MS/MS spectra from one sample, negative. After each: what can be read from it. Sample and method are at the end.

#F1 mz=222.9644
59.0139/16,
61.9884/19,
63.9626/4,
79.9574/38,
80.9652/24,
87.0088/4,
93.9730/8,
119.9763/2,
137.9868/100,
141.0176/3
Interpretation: Reads as inorganic or metal-containing ion. Estimated probability 0.80. Elutes at 2.9 min. CE 77.

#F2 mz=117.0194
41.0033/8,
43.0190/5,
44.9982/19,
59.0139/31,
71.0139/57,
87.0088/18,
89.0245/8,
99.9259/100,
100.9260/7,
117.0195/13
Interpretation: Ion formula C4H5O4-; adduct and structure open. Estimated probability 0.99. The spectrum may be mixed. Elutes at 2.9 min. CE 77.
Peak assignments: 117.0195: C4H5O4- precursor; 89.0245: C3H5O3- (loss of CO); 87.0088: C3H3O3- (loss of CH2O); 71.0139: C3H3O2- (loss of CH2O2); 59.0139: C2H3O2- (loss of C2H2O2); 44.9982: CHO2- (loss of C3H4O2); 43.0190: C2H3O- (loss of C2H2O3); 41.0033: C2HO- (loss of C2H4O3)

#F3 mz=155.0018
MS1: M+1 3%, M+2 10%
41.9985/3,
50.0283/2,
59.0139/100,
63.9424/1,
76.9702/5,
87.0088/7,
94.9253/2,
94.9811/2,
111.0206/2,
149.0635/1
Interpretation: [M+CH3COO]- of CH4O3S; best candidate, uncertain: Methanesulfonic acid, CS(=O)(=O)O. This ion alone may not settle the call. Estimated probability 0.64. Elutes at 2.9 min. CE 77.
Peak assignments: 87.0088: C3H3O3- (loss of H4O2S); 76.9702: CHO2S- (loss of C2H6O3); 59.0139: C2H3O2- (loss of CH4O3S)

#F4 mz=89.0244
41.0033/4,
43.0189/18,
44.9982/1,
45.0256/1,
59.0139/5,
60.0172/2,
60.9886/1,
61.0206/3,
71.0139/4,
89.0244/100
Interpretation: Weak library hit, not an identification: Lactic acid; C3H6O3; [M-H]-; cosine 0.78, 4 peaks. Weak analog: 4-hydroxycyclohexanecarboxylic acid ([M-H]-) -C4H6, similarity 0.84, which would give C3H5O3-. Candidate ion formulas, none certain: C3H5O3- (score 0.97, explains 74%). Under C3H5O3-: fragment formulas: 71.0139 C3H3O2-, 59.0139 C2H3O2-, 44.9982 CHO2-, 43.0189 C2H3O-, 41.0033 C2HO-. Precursor loses CH2O2 to 43.0189. The spectrum may be mixed. Elutes at 2.9 min. CE 77.

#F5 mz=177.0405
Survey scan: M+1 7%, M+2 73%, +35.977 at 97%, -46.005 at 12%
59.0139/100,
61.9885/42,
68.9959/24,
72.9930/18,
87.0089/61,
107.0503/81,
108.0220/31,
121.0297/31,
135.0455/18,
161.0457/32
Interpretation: Ion formula C6H9O6-; adduct and structure open. Elutes at 2.9 min. CE 77.

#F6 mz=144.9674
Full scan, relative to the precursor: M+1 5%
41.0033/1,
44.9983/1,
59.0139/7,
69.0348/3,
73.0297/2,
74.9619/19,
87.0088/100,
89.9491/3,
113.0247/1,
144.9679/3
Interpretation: Not annotated. Elutes at 2.9 min. CE 77.

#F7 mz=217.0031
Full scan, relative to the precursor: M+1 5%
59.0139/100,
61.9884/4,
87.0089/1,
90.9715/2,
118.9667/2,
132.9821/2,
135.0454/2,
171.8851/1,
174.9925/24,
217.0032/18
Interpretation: Candidate ion formulas, none certain: C4H11O6P2- (score 0.10, explains 46%). Precursor loses C2H2O to 174.9925. Fragments with one fitting formula: 59.0139 C2H3O2-. Elutes at 2.9 min. CE 77.

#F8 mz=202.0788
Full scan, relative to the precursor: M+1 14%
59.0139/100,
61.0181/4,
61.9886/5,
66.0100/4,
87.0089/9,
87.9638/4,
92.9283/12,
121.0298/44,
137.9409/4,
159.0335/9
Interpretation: Not annotated. Elutes at 2.9 min. CE 77.

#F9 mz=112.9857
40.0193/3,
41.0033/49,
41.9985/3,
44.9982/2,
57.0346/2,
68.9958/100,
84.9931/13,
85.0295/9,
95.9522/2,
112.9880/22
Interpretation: Precursor loses CO2 to 68.9958. Fragments with one fitting formula: 41.0033 C2HO-. The spectrum may be mixed. Elutes at 2.9 min. CE 77.

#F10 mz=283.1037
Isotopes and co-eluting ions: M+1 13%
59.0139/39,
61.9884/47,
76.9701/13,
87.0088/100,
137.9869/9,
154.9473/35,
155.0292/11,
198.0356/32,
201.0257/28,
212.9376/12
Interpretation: Fragments with one fitting formula: 87.0088 C3H3O3-, 59.0139 C2H3O2-. Elutes at 2.9 min. CE 77.

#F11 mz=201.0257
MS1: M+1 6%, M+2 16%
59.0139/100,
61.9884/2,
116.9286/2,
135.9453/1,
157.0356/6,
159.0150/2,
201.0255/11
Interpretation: Candidate ion formulas, none certain: C5H13O4S2- (score 0.17, explains 56%). Elutes at 2.9 min. CE 77.

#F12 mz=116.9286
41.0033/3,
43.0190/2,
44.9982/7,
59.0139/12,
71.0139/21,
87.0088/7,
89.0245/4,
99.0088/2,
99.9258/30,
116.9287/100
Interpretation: Unknown. The spectrum may be mixed. Elutes at 2.9 min. CE 77.

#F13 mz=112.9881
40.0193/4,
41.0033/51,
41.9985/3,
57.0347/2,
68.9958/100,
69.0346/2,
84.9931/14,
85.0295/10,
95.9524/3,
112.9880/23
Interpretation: Fragments with one fitting formula: 41.0033 C2HO-. The spectrum may be mixed. Elutes at 3.0 min. CE 77.

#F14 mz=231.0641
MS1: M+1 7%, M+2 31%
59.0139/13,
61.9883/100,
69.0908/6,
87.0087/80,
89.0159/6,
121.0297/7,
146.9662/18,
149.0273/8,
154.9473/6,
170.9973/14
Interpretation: Ion formula C7H16ClO6-; adduct and structure open. This ion alone may not settle the call. Some main peaks are unassigned, so the spectrum may be mixed. Elutes at 3.0 min. CE 77.

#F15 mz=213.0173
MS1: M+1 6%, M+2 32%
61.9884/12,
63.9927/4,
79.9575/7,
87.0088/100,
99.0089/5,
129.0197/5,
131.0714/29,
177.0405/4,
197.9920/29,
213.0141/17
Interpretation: Tentative composition C6H10ClO6-. Estimated probability 0.77. Elutes at 3.0 min. CE 77.
Peak assignments: 177.0405: C6H9O6- (loss of HCl); 129.0197: C5H5O4- (loss of CH5ClO2); 99.0089: C4H3O3-; 87.0088: C3H3O3-

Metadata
Organism or sample type: Mus musculus
Mass spectrometer: Thermo orbitrap exploris 240
Preparation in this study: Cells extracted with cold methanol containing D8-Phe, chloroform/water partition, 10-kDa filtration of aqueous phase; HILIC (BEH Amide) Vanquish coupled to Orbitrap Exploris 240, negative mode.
Sample: treatment: 13C-labelled BCAA (Leu, Ile, Val) tracer; time: 24 h; material: differentiated brown adipocytes; genotype: MBC knockout; chromatography: HILIC; ACQUITY UPLC BEH Amide (100 × 2.1mm, 1.7um)
Title: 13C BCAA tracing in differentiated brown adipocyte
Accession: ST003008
